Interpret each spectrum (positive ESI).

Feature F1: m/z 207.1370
- m/z 173.103 I 10
- m/z 174.104 I 14 (C12H14O+•)
- m/z 175.006 I 7
- m/z 177.091 I 100 (C11H13O2+)
- m/z 179.107 I 17 (C11H15O2+)
- m/z 189.124 I 17
- m/z 191.105 I 13
- m/z 192.114 I 42 (C12H16O2+•)
- m/z 192.136 I 10
- m/z 194.126 I 10
- m/z 201.018 I 2
- m/z 207.135 I 42
Annotation?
Ion formula probably C13H19O2+. Confidence 0.65. Elutes at 6.9 min.

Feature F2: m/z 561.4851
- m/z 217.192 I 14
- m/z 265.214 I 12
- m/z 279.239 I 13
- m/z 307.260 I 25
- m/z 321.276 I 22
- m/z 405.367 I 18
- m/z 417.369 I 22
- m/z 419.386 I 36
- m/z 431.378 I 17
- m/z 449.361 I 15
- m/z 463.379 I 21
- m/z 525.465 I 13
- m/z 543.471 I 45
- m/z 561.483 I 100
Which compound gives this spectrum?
Mass differences fit 2 H2O to 525.465. Tentative formulas, best first: C31H65N2O6+, score 0.11. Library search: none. Elutes at 6.9 min.

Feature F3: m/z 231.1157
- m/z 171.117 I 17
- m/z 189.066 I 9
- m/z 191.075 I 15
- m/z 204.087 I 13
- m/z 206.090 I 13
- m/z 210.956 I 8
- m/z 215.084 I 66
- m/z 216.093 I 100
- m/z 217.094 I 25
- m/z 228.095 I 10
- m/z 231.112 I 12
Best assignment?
Ion formula probably C18H15+. This spectrum alone may not be enough to confirm it. Elutes at 7.0 min.

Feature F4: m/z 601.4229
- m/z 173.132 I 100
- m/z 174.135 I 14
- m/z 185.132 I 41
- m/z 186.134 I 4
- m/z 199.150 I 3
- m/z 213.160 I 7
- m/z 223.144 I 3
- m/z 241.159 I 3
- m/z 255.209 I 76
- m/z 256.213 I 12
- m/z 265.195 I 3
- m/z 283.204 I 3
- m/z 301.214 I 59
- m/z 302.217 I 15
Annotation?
Ion formula probably C40H57O4+. This scan alone may not settle the call. Elutes at 7.2 min.

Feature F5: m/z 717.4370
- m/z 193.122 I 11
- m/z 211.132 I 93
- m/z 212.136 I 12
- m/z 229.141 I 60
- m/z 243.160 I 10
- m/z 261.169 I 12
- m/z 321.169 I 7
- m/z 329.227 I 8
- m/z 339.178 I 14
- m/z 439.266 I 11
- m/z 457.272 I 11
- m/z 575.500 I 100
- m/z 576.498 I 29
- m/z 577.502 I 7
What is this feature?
Ion formula probably C37H65O13+. This scan alone may not settle the call. Elutes at 7.3 min.

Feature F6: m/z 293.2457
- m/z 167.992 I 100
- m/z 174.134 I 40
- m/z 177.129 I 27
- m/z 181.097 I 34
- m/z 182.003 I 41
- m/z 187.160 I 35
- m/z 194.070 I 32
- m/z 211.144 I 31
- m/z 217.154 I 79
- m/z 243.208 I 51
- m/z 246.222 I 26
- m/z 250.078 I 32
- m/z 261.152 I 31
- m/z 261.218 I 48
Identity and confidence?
No confident formula. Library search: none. Elutes at 7.5 min.

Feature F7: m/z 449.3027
- m/z 195.118 I 4
- m/z 213.168 I 4
- m/z 219.176 I 5
- m/z 228.149 I 5
- m/z 233.104 I 4
- m/z 332.260 I 5
- m/z 361.125 I 4
- m/z 392.230 I 100 (C24H33NaO3+•)
- m/z 393.233 I 33
- m/z 401.364 I 4
- m/z 408.324 I 4
- m/z 414.336 I 6
- m/z 434.189 I 4
- m/z 447.322 I 5
Identity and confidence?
Ion formula probably C28H42NaO3+. Another ion of the same compound would help confirm this. Confidence 0.60. Elutes at 8.9 min.

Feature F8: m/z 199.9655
- m/z 165.974 I 13
- m/z 166.867 I 5
- m/z 166.987 I 100 (C7H5NS2+•)
- m/z 167.964 I 9
- m/z 167.991 I 19
- m/z 168.983 I 37
- m/z 182.131 I 12
- m/z 199.969 I 21
Annotation?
C7H6NS3+; most likely C7H5NS3 as [M+H]+. No structure assigned. This spectrum alone may not be enough to confirm it. Confidence 0.70. Elutes at 8.9 min.
Candidates for C7H5NS3 [M+H]+, with the chance of each: 2-(disulfanyl)-1,3-benzothiazole, SSc1nc2ccccc2s1, p=27%; something else, p=73%

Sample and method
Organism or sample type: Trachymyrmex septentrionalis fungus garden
Instrument: maXis
Material: fungus garden
Extract: dichloromethane/methanol
Method: C18 reversed phase, ESI, maXis Q-TOF
Title: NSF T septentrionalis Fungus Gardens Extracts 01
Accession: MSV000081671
